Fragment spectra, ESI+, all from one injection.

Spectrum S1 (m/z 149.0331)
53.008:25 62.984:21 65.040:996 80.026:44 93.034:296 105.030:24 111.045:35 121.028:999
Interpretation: Ion formula probably C7H5N2O2+. Retention time: 0.1 min.

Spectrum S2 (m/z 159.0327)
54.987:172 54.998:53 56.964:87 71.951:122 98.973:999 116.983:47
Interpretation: Likely inorganic or metal-containing ion. Confidence 0.80. Retention time: 0.1 min.

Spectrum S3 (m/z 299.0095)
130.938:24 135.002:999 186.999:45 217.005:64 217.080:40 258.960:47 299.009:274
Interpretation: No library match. Formula candidates: C7H12N2O7PS+, score 0.31. Retention time: 0.4 min.

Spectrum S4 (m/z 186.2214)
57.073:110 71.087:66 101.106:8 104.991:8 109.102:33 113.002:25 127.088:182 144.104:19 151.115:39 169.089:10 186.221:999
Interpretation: The ion is C12H28N+. Retention time: 1.1 min.

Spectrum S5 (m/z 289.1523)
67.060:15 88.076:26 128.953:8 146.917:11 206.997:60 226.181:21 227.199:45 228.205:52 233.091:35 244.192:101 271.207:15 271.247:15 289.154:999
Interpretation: Ion formula probably C12H27NaO4P+. Another ion of the same compound would help confirm this. Retention time: 1.2 min.

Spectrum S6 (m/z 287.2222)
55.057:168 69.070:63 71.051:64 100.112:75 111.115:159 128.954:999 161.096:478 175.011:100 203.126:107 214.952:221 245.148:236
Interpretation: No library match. Formula: undetermined. By mass alone: 100.112 C6H14N+, 69.070 C5H9+. Retention time: 1.7 min.

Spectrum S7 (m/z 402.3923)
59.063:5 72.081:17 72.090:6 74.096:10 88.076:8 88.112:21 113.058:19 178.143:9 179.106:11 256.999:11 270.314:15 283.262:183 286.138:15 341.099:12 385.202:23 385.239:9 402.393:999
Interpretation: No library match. Formula candidates: C24H52NO3+, score 0.11. By mass alone: 88.112 C5H14N+, 74.096 C4H12N+, 72.081 C4H10N+. Retention time: 1.7 min.

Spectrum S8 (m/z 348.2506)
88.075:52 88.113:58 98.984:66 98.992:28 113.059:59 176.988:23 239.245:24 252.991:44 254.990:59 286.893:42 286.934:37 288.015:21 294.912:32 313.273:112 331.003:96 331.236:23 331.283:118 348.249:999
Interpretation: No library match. Formula: undetermined. By mass alone: 88.113 C5H14N+, 88.075 C4H10NO+. Retention time: 2.4 min.

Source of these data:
Preparation in this study: Serum lipid extraction.
Study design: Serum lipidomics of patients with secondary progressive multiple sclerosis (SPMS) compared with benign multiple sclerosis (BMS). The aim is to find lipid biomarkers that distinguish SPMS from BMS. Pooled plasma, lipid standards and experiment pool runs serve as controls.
Method: LC-QTOF positive mode
Run type: standard
Material: lipid standards
Study: Metabolomics Workbench ST000688 - GNPS - Biomarkers for different types of Multiple Scelerosis (MS) (BMS vs SPMS lipidomics)
MassIVE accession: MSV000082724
